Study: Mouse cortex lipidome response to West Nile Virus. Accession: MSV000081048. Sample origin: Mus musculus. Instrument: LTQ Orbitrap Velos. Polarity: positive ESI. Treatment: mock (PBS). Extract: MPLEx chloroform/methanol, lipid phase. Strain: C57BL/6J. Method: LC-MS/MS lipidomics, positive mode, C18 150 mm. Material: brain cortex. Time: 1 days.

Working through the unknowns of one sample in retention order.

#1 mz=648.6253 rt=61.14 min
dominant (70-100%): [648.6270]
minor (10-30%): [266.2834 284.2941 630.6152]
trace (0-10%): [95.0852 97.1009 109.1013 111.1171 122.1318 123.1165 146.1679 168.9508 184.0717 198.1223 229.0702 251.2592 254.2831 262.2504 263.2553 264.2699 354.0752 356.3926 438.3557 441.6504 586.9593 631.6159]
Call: C42H82NO3+; most likely C42H81NO3 as [M+H]+. No structure assigned. Likely class: Sphingolipids. (p = 0.89).
Assigned peaks: 95.0852 C7H11+; 97.1009 C7H13+; 109.1013 C8H13+; 111.1171 C8H15+; 123.1165 C9H15+; 254.2831 C17H36N+; 266.2834 C18H36N+; 284.2941 C18H38NO+; 630.6152 C42H80NO2+ (H2O lost); 648.6270 C42H82NO3+ precursor

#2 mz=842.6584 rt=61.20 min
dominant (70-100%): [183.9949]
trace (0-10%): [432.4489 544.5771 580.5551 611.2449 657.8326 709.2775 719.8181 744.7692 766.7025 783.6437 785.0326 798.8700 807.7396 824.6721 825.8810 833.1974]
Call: C48H93NO8P+; most likely C48H92NO8P as [M+H]+. No structure assigned. A better scan would help confirm this. (p = 0.93)

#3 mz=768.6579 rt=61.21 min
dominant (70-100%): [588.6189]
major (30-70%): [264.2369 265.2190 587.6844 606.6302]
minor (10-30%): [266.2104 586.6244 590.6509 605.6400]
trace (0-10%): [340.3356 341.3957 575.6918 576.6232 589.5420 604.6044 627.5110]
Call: A weak lead: HexCer 40:1;O2, C46H89NO8, [M+H-H2O]+. What was isolated is the M+2 isotope of that ion. (p = 0.51)

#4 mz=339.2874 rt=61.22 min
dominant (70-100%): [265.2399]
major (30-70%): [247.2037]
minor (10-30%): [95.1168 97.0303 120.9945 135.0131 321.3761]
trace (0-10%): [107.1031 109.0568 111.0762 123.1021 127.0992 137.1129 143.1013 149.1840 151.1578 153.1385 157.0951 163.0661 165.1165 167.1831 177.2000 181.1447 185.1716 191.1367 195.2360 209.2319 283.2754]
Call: Ion formula C21H39O3+; adduct and structure open. A better scan would help confirm this. Some main peaks are unassigned, so the spectrum may be mixed.

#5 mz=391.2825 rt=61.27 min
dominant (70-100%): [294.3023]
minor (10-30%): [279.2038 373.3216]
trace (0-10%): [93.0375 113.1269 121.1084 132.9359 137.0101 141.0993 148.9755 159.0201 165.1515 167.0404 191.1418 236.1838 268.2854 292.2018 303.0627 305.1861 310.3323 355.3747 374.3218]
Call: Best ion formula, uncertain: C24H39O4+. A better scan would help confirm this. Some main peaks are unassigned, so the spectrum may be mixed.

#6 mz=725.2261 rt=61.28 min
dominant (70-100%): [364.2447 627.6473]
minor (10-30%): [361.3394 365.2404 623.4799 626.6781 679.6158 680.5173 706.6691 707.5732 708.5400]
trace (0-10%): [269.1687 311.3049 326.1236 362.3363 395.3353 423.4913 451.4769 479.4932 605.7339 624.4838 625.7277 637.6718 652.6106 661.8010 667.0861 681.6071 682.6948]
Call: Best ion formula, uncertain: C33H41O18+. Some main peaks are unassigned, so the spectrum may be mixed.

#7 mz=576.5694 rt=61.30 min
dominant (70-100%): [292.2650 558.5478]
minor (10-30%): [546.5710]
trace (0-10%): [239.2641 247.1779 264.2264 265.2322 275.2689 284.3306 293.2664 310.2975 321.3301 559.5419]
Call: Best ion formula, uncertain: C38H74NO2+. Another ion of the same compound would help confirm this.

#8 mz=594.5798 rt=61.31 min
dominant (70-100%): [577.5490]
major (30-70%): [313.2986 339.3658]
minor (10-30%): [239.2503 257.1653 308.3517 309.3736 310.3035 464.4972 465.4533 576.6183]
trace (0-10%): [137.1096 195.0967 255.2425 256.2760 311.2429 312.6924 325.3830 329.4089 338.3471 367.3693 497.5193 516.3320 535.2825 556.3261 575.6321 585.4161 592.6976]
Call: Best ion formula, uncertain: C38H76NO3+.

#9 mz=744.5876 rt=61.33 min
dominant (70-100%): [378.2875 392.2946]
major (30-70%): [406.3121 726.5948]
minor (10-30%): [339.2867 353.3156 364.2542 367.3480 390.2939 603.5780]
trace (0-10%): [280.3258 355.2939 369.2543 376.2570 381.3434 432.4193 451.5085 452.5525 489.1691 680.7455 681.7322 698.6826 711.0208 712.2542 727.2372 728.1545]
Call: Best ion formula, uncertain: C42H83NO7P+.
Assigned peaks: 392.2946 C27H38NO+

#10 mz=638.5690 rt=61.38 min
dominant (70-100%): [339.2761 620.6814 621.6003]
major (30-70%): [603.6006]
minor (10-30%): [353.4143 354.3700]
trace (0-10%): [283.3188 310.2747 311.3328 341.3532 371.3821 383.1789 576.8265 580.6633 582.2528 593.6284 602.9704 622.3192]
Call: Best ion formula, uncertain: C39H76NO5+. A better scan would help confirm this. Some main peaks are unassigned, so the spectrum may be mixed.

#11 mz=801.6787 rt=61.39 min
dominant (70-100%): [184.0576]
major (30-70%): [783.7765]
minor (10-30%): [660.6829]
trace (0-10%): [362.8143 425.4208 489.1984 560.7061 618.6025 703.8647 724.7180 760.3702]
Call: Best ion formula, uncertain: C46H94N2O6P+. A better scan would help confirm this. Some main peaks are unassigned, so the spectrum may be mixed.

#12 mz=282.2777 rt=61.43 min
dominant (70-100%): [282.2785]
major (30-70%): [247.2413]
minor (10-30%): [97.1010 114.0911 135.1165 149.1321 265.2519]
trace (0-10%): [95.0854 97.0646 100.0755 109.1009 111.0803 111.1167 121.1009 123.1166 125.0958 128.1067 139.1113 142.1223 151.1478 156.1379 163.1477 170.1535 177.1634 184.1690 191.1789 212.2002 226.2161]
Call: A weak lead: FA 18:1 amide, C18H35NO, [M+H]+. (p = 0.50).
Assigned peaks: 95.0854 C7H11+; 97.0646 C6H9O+; 97.1010 C7H13+; 100.0755 C5H10NO+; 109.1009 C8H13+; 111.0803 C7H11O+; 111.1167 C8H15+; 114.0911 C6H12NO+; 121.1009 C9H13+; 123.1166 C9H15+; 125.0958 C8H13O+; 128.1067 C7H14NO+; 135.1165 C10H15+; 139.1113 C9H15O+; 142.1223 C8H16NO+; 149.1321 C11H17+; 151.1478 C11H19+; 156.1379 C9H18NO+; 170.1535 C10H20NO+; 184.1690 C11H22NO+ (C7H14 lost); 212.2002 C13H26NO+ (C5H10 lost); 226.2161 C14H28NO+ (C4H8 lost); 247.2413 C18H31+ (H2O + NH3 lost); 265.2519 C18H33O+ (NH3 lost); 282.2785 C18H36NO+ precursor

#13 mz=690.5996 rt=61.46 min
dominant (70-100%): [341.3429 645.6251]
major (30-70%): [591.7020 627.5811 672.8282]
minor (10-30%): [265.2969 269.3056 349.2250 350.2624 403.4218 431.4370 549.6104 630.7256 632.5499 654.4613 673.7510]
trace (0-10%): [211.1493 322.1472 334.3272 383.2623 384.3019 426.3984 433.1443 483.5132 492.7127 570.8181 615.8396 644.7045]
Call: Best ion formula, uncertain: C43H80NO5+.

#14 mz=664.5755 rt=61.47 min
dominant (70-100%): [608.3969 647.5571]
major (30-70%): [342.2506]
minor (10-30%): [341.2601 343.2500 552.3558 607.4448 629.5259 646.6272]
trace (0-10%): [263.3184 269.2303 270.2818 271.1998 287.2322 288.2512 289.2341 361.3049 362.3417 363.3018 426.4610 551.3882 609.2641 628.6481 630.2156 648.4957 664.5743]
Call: Best ion formula, uncertain: C41H76NO5+. What was isolated is the M+2 isotope of that ion.

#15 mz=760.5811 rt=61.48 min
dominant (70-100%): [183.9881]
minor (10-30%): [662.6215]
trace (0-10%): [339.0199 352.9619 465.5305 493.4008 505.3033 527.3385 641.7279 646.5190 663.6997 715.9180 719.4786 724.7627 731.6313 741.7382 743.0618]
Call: Best ion formula, uncertain: C42H83NO8P+.
